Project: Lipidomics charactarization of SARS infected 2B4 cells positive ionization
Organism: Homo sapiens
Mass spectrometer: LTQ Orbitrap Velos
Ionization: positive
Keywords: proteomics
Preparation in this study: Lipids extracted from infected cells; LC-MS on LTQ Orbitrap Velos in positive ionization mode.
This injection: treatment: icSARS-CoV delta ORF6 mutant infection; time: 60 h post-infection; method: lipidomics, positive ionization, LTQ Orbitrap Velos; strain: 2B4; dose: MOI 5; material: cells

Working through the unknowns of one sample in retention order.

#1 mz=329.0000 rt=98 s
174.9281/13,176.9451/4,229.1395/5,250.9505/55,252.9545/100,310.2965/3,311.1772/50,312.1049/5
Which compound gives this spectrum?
Likely inorganic or metal-containing ion. This scan alone may not settle the call.

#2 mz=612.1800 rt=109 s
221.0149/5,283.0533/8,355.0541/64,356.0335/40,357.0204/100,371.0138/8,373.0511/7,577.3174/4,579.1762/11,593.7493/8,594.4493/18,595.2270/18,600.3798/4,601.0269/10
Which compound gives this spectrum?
Likely siloxane background ion. This scan alone may not settle the call.

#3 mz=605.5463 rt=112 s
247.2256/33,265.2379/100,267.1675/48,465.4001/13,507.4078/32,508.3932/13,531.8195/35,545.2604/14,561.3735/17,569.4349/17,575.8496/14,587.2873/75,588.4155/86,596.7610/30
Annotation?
Composition C39H73O4+; not identified further. This scan alone may not settle the call.

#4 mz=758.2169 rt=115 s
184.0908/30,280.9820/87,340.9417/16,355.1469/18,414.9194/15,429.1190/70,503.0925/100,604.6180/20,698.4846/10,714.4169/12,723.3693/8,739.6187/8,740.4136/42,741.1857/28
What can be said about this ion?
Likely siloxane background ion. This scan alone may not settle the call.

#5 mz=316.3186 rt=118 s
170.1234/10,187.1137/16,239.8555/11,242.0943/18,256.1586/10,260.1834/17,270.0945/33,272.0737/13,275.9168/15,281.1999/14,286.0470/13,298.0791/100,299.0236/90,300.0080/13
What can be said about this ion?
Ion formula probably C19H42NO2+.

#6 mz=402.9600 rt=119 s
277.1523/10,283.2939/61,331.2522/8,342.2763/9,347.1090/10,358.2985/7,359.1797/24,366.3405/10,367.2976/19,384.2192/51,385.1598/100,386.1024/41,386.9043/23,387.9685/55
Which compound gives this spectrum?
Likely inorganic or metal-containing ion. This scan alone may not settle the call.

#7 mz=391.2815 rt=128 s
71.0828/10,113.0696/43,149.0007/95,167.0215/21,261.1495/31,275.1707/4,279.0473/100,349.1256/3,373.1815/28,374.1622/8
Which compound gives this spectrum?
Ion formula probably C24H39O4+. This scan alone may not settle the call. Much of the strong signal is not assigned to this ion.

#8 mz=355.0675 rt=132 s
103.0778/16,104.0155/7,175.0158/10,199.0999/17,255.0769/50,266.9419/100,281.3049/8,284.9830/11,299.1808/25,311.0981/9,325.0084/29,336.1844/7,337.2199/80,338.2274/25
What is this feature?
Likely siloxane background ion. This scan alone may not settle the call.

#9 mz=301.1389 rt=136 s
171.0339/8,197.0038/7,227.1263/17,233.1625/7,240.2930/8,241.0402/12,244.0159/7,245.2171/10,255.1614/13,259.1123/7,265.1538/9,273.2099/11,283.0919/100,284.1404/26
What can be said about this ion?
Ion formula probably C16H22NaO4+. Much of the strong signal is not assigned to this ion.

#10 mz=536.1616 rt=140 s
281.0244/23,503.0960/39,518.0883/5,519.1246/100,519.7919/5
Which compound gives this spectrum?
Likely siloxane background ion. This scan alone may not settle the call.

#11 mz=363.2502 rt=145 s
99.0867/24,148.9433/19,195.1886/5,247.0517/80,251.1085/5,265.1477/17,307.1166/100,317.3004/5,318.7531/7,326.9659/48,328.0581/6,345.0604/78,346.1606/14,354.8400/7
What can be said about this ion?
Ion formula probably C22H35O4+. This scan alone may not settle the call. Much of the strong signal is not assigned to this ion.

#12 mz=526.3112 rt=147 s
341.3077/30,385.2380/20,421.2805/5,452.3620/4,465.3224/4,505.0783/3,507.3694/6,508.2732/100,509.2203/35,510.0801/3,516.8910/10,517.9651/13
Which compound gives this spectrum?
Ion formula probably C24H49NO9P+. Much of the strong signal is not assigned to this ion.

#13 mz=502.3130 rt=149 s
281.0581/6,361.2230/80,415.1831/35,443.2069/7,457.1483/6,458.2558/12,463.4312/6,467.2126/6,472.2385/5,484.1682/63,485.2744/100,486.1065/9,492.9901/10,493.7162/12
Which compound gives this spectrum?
Ion formula probably C29H44NO6+. This scan alone may not settle the call.

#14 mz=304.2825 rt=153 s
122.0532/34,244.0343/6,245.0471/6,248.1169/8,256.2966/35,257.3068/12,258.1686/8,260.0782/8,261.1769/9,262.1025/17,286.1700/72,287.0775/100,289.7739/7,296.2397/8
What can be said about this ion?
Composition C17H38NO3+; not identified further. This scan alone may not settle the call. Much of the strong signal is not assigned to this ion.

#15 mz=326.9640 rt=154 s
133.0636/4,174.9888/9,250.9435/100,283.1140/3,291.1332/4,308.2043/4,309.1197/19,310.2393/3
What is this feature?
Ranked ion formulas (unconfirmed): C10H9FKN2O3S2+ (score 0.51, explains 34%). The first would be C10H9FN2O3S2 as [M+K]+. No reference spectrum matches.
